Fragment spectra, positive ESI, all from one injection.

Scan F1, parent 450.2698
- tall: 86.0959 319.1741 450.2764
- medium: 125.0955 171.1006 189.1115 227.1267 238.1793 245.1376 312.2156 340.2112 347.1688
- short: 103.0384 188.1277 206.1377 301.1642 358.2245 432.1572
Ranked ion formulas (unconfirmed): C21H40NO9+ (score 0.79, explains 88%). If C21H40NO9+: main product ions: 347.1688 C16H27O8+, 340.2112 C18H30NO5+, 319.1741 C15H27O7+, 312.2156 C17H30NO4+, 301.1642 C15H25O6+, 245.1376 C12H21O5+, 238.1793 C14H24NO2+, 227.1267 C12H19O4+, 206.1377 C9H20NO4+, 189.1115 C9H17O4+, 188.1277 C9H18NO3+, 171.1006 C9H15O3+, 125.0955 C8H13O+, 103.0384 C4H7O3+. Eluted at 4.6 min.

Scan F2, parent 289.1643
- tall: 155.1061 [C9H15O2+] 173.1167 [C9H17O3+]
- medium: 109.1007 [C8H13+] 119.0850 [C9H11+] 137.0956 [C9H13O+] 140.1428 147.0800 [C10H11O+] 165.0905 183.1013 [C10H15O3+] 289.1662 [C14H25O6+ (precursor)]
- short: 95.0850 [C7H11+] 150.0544 186.1756 215.1075 229.1225 243.1365 271.1075 271.1351
Ion C14H25O6+, likely [M+H]+ of C14H24O6; structure open. Estimated probability 0.85. Eluted at 4.8 min.

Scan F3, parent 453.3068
- tall: 305.1558 340.2218 [C17H30N3O4+]
- medium: 70.0646 [C4H8N+] 183.1484 [C10H19N2O+] 211.1437 [C11H19N2O2+] 243.1695 [C12H23N2O3+]
- short: 86.0962 [C5H12N+] 95.1304 98.0597 126.0546 194.2417 195.1122 228.0709 306.1604 325.1623 347.2024 361.1602 435.3302
Ion C23H41N4O5+, likely [M+H]+ of C23H40N4O5; structure open. Estimated probability 0.79. Eluted at 4.8 min.
Chance of each structure for C23H40N4O5 [M+H]+: CCC(C)C(N)C(=O)N1CCCC1C(=O)N1CCCC1C(=O)NC(CC(C)C)C(=O)OC (in silico) (0.09); COC(=O)C(CC(C)C)NC(=O)C1CCCN1C(=O)C1CCCN1C(=O)C(N)CC(C)C (in silico) (0.05); other (0.86)

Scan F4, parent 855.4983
- tall: 360.1902 [C19H26N3O4+]
- medium: 197.1276 [C10H17N2O2+] 263.1378 [C14H19N2O3+] 296.1954 [C15H26N3O3+] 298.1747 [C14H24N3O4+] 369.2478 397.2426
- short: 169.1329 [C9H17N2O+] 171.1118 199.1070 [C9H15N2O3+] 199.1427 280.1643 [C14H22N3O3+] 379.2318 395.2652 [C21H31N8+] 468.3149 478.2992 481.3992 496.3105
Tentatively CC(C)C(NC(=O)C(NC(=O)C1CCCN1C(=O)C(N)C(C)O)C(C)C)C(=O)NC(C(=O)N1CCCC1C(=O)N1CCCC1C(=O)NC(Cc1ccccc1)C(=O)O)C(C)C or a related isomer (C43H66N8O10, [M+H]+). Class: Polypeptides. Estimated probability 0.64. Eluted at 5.0 min.
Chance of each structure for C43H66N8O10 [M+H]+: CC(C)C(NC(=O)C(NC(=O)C1CCCN1C(=O)C(N)C(C)O)C(C)C)C(=O)NC(C(=O)N1CCCC1C(=O)N1CCCC1C(=O)NC(Cc1ccccc1)C(=O)O)C(C)C (0.64); other (0.36)

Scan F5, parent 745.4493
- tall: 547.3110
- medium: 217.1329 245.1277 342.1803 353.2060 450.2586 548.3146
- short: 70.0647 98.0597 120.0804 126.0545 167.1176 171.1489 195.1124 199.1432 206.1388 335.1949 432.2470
Small ions: 126.0545 C6H8NO2+, 120.0804 C8H10N+, 70.0647 C4H8N+. Eluted at 5.1 min.

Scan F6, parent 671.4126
- tall: 473.2739 [C25H37N4O5+]
- medium: 70.0647 [C4H8N+] 120.0802 [C8H10N+] 197.1278 [C10H17N2O2+] 217.1327 [C13H17N2O+] 229.1537 [C11H21N2O3+] 245.1275 [C14H17N2O2+] 279.1690 [C15H23N2O3+] 344.1955 [C19H26N3O3+] 360.1899 [C19H26N3O4+] 376.2218 [C20H30N3O4+]
- short: 126.0546 [C6H8NO2+] 195.1124 [C10H15N2O2+] 199.1440 [C10H19N2O2+] 342.1797 [C19H24N3O3+] 415.2685 443.2646 474.2774
Tentatively CC(C)CC(NC(=O)C(Cc1ccccc1)NC(=O)C1CCCN1C(=O)C1CCCN1C(=O)C(NC(=O)C(N)C(C)C)C(C)C)C(=O)O or a related isomer (C35H54N6O7, [M+H]+). Class: Polypeptides. Estimated probability 0.55. Eluted at 5.2 min.
Chance of each structure for C35H54N6O7 [M+H]+: CC(C)CC(NC(=O)C(Cc1ccccc1)NC(=O)C1CCCN1C(=O)C1CCCN1C(=O)C(NC(=O)C(N)C(C)C)C(C)C)C(=O)O (0.55); CCC(C)C(NC(=O)C(Cc1ccccc1)NC(=O)C1CCCN1C(=O)C1CCCN1C(=O)C(NC(=O)C(N)C(C)C)C(C)C)C(=O)O (in silico) (0.05); other (0.40)

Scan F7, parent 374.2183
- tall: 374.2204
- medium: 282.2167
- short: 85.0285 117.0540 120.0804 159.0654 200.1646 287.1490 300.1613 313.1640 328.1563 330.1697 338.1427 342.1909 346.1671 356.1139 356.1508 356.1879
Precursor loses CH4O to 342.1909. Small ions: 117.0540 C5H9O3+. Eluted at 5.2 min.

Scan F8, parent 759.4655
- tall: 183.1487 [C10H19N2O+] 211.1435 [C11H19N2O2+] 245.1278 [C14H17N2O2+]
- medium: 70.0648 [C4H8N+] 212.1468 217.1329 [C13H17N2O+] 246.1310 287.1959 305.2062 324.2272 [C17H30N3O3+] 342.1802 [C19H24N3O3+] 455.2643 [C25H35N4O4+] 515.3423 [C25H47N4O7+]
- short: 86.0960 [C5H12N+] 192.1225 [C8H18NO4+] 325.2305 358.2119 [C20H28N3O3+] 427.2693 [C24H35N4O3+]
Ion formula probably C39H63N6O9+. Estimated probability 0.76. Eluted at 5.3 min.

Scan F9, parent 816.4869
- tall: 183.1487 [C10H19N2O+] 211.1436 [C11H19N2O2+]
- medium: 127.0863 [C6H11N2O+] 155.0811 [C7H11N2O2+] 217.1332 [C13H17N2O+] 245.1281 [C14H17N2O2+] 274.1535 [C15H20N3O2+] 284.1383 [C16H18N3O2+] 287.1958 302.1494 [C16H20N3O3+] 305.2065 324.2274 [C17H30N3O3+] 370.2110 [C21H28N3O3+] 371.2069 [C20H27N4O3+] 399.2012 484.2903 [C26H38N5O4+] 512.2845 515.3421 [C25H47N4O7+]
Ion formula probably C41H66N7O10+. Estimated probability 0.70. Eluted at 5.4 min.

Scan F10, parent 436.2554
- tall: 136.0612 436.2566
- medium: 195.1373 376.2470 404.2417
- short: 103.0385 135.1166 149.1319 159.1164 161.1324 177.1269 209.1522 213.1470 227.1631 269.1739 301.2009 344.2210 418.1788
Small ions: 149.1319 C11H17+, 136.0612 C5H6N5+. Eluted at 5.5 min.

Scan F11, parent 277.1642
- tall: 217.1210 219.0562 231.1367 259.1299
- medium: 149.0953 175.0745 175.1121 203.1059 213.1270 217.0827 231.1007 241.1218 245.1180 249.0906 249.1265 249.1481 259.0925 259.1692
Unknown. Eluted at 5.7 min.

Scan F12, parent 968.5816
- tall: 473.2739
- medium: 197.1276 [C10H17N2O2+] 245.1278 [C14H17N2O2+] 296.1956 [C15H26N3O3+] 298.1748 [C14H24N3O4+] 369.2483 376.2219 397.2430
- short: 120.0804 [C8H10N+] 169.1329 [C9H17N2O+] 199.1073 [C9H15N2O3+] 279.1693 [C15H23N2O3+] 280.1649 [C14H22N3O3+] 342.1801 [C19H24N3O3+] 360.1906 379.2321 478.2969 [C19H40N7O7+] 496.3129 [C25H38N9O2+]
Tentatively CC(C)CC(NC(=O)C(Cc1ccccc1)NC(=O)C1CCCN1C(=O)C1CCCN1C(=O)C(NC(=O)C(NC(=O)C(NC(=O)C1CCCN1C(=O)C(N)C(C)O)C(C)C)C(C)C)C(C)C)C(=O)O or a related isomer (C49H77N9O11, [M+H]+). Class: Polypeptides. Estimated probability 0.51. Eluted at 5.8 min.
Chance of each structure for C49H77N9O11 [M+H]+: CC(C)CC(NC(=O)C(Cc1ccccc1)NC(=O)C1CCCN1C(=O)C1CCCN1C(=O)C(NC(=O)C(NC(=O)C(NC(=O)C1CCCN1C(=O)C(N)C(C)O)C(C)C)C(C)C)C(C)C)C(=O)O (0.29); other (0.71)

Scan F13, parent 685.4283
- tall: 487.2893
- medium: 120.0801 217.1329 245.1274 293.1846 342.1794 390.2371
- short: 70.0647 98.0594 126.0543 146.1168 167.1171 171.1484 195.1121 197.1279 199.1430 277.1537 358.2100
Small ions: 126.0543 C6H8NO2+, 120.0801 C8H10N+, 70.0647 C4H8N+. Ranked ion formulas (unconfirmed): C35H61N2O11+ (score 0.13, explains 92%). Eluted at 5.9 min.

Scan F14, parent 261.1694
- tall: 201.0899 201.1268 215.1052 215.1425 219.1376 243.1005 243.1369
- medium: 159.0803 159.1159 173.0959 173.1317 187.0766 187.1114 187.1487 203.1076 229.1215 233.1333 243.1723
Ion formula probably C13H25O5+. The call may need more than this one scan. Eluted at 6.3 min.

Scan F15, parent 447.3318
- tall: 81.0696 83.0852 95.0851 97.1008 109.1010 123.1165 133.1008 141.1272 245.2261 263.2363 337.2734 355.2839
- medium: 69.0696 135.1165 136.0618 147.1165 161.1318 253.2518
Ranked ion formulas (unconfirmed): C24H47O7+ (score 0.74, explains 90%). If right, neutral C24H46O7, [M+H]+. If C24H47O7+: peaks explained: 355.2839 C21H39O4+, 337.2734 C21H37O3+, 253.2518 C17H33O+, 245.2261 C18H29+, 161.1318 C12H17+, 147.1165 C11H15+, 141.1272 C9H17O+, 135.1165 C10H15+, 133.1008 C10H13+, 123.1165 C9H15+, 109.1010 C8H13+, 97.1008 C7H13+, 95.0851 C7H11+, 83.0852 C6H11+, 81.0696 C6H9+, 69.0696 C5H9+. Eluted at 8.2 min.

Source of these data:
Source given for the study: environmental samples
Acquired on: LTQ Orbitrap Elite
Study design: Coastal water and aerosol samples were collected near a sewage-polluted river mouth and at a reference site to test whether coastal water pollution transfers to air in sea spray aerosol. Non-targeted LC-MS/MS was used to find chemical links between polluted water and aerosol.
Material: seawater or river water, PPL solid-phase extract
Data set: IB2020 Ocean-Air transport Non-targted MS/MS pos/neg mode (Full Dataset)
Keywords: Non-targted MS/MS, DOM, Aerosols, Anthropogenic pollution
